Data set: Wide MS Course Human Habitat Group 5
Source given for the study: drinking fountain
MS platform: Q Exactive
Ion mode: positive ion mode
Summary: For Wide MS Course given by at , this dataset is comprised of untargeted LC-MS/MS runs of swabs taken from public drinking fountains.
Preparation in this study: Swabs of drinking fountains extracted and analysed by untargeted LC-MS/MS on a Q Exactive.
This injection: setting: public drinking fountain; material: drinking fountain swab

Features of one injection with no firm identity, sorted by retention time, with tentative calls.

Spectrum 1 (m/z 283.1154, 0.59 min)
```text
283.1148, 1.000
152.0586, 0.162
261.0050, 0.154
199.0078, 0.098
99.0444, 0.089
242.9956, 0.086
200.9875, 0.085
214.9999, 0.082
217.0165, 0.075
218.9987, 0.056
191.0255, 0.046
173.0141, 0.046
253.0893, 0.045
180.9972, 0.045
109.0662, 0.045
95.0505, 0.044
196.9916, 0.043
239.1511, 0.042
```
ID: Fragments with one fitting formula: 99.0444 C5H7O2+. No confident formula. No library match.

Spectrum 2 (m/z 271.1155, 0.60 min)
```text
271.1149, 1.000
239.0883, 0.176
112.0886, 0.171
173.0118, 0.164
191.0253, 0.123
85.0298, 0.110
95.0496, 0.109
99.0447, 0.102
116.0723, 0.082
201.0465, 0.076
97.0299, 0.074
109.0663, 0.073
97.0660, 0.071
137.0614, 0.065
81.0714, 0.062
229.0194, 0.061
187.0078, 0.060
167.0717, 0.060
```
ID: Fragments with one fitting formula: 99.0447 C5H7O2+, 95.0496 C6H7O+. No confident formula. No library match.

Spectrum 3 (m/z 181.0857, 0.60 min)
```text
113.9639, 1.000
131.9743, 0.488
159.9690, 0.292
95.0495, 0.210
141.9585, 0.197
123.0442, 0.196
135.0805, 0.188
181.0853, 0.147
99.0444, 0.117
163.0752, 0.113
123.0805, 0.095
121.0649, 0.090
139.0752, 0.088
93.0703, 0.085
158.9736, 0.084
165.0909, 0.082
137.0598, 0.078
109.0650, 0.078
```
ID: Best ion formula, uncertain: C10H13O3+. Much of the strong signal is not assigned to this ion.

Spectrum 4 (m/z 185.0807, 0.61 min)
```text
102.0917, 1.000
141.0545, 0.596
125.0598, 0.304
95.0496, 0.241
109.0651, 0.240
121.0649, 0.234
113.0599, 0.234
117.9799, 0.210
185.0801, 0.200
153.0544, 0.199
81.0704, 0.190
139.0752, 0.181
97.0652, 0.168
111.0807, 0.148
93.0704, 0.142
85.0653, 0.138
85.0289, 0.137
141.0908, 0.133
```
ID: Ion C9H13O4+, likely [M+H]+ of C9H12O4; structure open.
Peak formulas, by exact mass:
  81.0704: C6H9+
  85.0289: C4H5O2+
  85.0653: C5H9O+
  93.0704: C7H9+ loss of C2H4O4
  95.0496: C6H7O+ loss of C3H6O3
  97.0652: C6H9O+ loss of C3H4O3
  109.0651: C7H9O+ loss of C2H4O3
  111.0807: C7H11O+ loss of C2H2O3
  113.0599: C6H9O2+ loss of C3H4O2
  121.0649: C8H9O+ loss of CH2O2 + H2O
  125.0598: C7H9O2+ loss of C2H4O2
  139.0752: C8H11O2+ loss of CH2O2
  141.0545: C7H9O3+ loss of C2H4O
  141.0908: C8H13O2+ loss of CO2
  153.0544: C8H9O3+ loss of CH4O
  185.0801: C9H13O4+ precursor

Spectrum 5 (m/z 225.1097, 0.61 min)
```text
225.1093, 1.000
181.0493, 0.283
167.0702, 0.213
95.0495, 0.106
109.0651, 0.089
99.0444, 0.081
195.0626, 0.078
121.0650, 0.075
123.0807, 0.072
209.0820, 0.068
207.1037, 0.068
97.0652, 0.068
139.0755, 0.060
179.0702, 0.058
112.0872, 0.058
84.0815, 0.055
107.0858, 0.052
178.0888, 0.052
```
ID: Fragments with one fitting formula: 99.0444 C5H7O2+, 97.0652 C6H9O+. No confident formula. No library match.

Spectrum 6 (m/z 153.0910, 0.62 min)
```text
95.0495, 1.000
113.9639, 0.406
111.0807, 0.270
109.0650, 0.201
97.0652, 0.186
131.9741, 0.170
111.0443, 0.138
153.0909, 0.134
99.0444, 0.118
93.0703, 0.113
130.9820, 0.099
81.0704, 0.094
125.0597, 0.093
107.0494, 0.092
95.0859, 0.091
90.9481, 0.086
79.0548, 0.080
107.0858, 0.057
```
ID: Ion C9H13O2+, likely [M+H]+ of C9H12O2; structure open.
Peak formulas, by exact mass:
  79.0548: C6H7+ loss of C3H6O2
  81.0704: C6H9+ loss of C3H4O2
  93.0703: C7H9+ loss of C2H4O2
  95.0495: C6H7O+ loss of C3H6O
  95.0859: C7H11+ loss of C2H2O2
  97.0652: C6H9O+ loss of C3H4O
  99.0444: C5H7O2+ loss of C4H6
  107.0494: C7H7O+ loss of C2H6O
  107.0858: C8H11+ loss of CH2O2
  109.0650: C7H9O+ loss of C2H4O
  111.0443: C6H7O2+ loss of C3H6
  111.0807: C7H11O+ loss of C2H2O
  125.0597: C7H9O2+ loss of C2H4

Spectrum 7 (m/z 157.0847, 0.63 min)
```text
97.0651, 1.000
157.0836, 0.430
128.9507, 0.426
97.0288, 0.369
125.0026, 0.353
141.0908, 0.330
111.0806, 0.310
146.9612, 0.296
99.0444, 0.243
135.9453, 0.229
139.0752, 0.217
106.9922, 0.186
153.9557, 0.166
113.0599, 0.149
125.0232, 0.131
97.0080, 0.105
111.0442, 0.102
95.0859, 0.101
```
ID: Neutral losses: H2O to 139.0752, CH2O2 to 111.0806, C2H6O to 111.0442. Fragments with one fitting formula: 111.0806 C7H11O+, 111.0442 C6H7O2+, 99.0444 C5H7O2+, 97.0651 C6H9O+, 97.0288 C5H5O2+, 95.0859 C7H11+. No confident formula. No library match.

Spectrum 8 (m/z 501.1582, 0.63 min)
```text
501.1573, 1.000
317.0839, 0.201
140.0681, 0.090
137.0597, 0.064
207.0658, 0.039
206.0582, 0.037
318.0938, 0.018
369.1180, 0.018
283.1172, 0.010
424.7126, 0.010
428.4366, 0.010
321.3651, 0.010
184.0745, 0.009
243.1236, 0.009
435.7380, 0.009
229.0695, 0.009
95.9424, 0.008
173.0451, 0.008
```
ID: Tentatively COc1cc(OC)c(OC2OC(COC3OCC(O)(CO)C3O)C(O)C(O)C2O)c(OC)c1 or a related isomer (C20H30O13, [M+Na]+).
Peak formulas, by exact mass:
  137.0597: C8H9O2+
  173.0451: C7H9O5+
  206.0582: C11H10O4+•
  207.0658: C11H11O4+
  243.1236: C12H19O5+
  283.1172: C14H19O6+
  317.0839: C11H18NaO9+
  501.1573: C20H30NaO13+ precursor

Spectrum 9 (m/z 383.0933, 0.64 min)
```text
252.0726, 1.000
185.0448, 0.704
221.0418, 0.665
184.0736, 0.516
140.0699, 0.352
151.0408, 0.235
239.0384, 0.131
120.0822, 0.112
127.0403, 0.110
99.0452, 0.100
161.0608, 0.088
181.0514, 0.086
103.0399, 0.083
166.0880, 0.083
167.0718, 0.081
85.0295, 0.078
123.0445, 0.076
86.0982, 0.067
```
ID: Neutral losses: C6H10O5 to 221.0418. Fragments with one fitting formula: 123.0445 C7H7O2+, 103.0399 C4H7O3+. No confident formula. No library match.

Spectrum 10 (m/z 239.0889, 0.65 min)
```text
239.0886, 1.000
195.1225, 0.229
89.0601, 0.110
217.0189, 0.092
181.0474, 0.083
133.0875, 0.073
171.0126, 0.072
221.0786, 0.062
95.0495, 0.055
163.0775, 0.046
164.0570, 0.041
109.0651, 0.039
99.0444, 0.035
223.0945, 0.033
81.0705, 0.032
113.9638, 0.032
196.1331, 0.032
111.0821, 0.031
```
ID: Composition C10H16NaO5+; not identified further. This scan alone may not settle the call.

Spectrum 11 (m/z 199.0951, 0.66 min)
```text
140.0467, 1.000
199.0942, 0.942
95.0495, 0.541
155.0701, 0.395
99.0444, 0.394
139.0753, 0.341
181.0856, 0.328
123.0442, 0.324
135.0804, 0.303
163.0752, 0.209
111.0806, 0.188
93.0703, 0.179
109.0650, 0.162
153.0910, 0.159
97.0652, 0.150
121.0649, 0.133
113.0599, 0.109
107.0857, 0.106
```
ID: Neutral losses: H2O to 181.0856, 2 H2O to 163.0752, C2H4O2 to 139.0753. Formula candidates: C10H15O4+ (score 0.89, explains 94%). If right, neutral C10H14O4, [M+H]+. Under C10H15O4+: fragments: 181.0856 C10H13O3+, 163.0752 C10H11O2+, 155.0701 C8H11O3+, 139.0753 C8H11O2+, 123.0442 C7H7O2+, 121.0649 C8H9O+, 113.0599 C6H9O2+, 111.0806 C7H11O+, 109.0650 C7H9O+, 107.0857 C8H11+, 99.0444 C5H7O2+, 97.0652 C6H9O+, 95.0495 C6H7O+, 93.0703 C7H9+. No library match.

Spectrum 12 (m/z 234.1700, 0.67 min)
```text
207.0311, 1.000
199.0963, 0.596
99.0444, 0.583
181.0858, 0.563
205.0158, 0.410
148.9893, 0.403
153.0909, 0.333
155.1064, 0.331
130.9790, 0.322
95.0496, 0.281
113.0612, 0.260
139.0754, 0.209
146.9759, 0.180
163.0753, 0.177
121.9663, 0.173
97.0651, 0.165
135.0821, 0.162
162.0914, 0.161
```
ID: Ion C11H24NO4+, likely [M+NH4]+ of C11H20O4; structure open. Much of the strong signal is not assigned to this ion.

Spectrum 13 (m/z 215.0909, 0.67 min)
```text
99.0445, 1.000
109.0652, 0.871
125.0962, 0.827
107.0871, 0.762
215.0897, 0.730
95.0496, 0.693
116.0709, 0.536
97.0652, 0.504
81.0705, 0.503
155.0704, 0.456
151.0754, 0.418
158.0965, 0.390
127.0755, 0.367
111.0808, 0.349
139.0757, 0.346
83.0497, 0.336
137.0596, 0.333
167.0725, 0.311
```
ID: Neutral losses: C2H4O2 to 155.0704, CH2O2 + H2O to 151.0754, C5H8O4 to 83.0497. Fragments with one fitting formula: 111.0808 C7H11O+, 109.0652 C7H9O+, 99.0445 C5H7O2+, 97.0652 C6H9O+, 95.0496 C6H7O+, 83.0497 C5H7O+, 81.0705 C6H9+. No confident formula. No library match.

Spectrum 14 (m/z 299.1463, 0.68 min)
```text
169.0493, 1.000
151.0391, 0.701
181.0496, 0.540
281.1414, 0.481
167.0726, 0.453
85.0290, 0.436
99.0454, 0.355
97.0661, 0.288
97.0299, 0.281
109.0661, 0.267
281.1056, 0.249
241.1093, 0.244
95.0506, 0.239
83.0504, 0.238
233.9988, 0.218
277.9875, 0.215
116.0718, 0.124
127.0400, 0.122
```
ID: Fragments with one fitting formula: 85.0290 C4H5O2+. No confident formula. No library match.

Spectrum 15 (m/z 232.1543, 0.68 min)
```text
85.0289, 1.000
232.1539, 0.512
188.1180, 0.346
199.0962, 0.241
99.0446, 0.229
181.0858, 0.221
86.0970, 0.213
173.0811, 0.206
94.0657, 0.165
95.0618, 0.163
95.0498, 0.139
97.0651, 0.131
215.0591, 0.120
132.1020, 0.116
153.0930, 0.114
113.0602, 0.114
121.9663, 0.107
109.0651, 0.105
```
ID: Best ion formula, uncertain: C11H22NO4+.
Peak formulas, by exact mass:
  85.0289: C4H5O2+
  86.0970: C5H12N+
  94.0657: C6H8N+
  95.0498: C6H7O+
  97.0651: C6H9O+
  99.0446: C5H7O2+
  109.0651: C7H9O+
  113.0602: C6H9O2+
  132.1020: C6H14NO2+
  173.0811: C8H13O4+ loss of C3H9N
  232.1539: C11H22NO4+ precursor
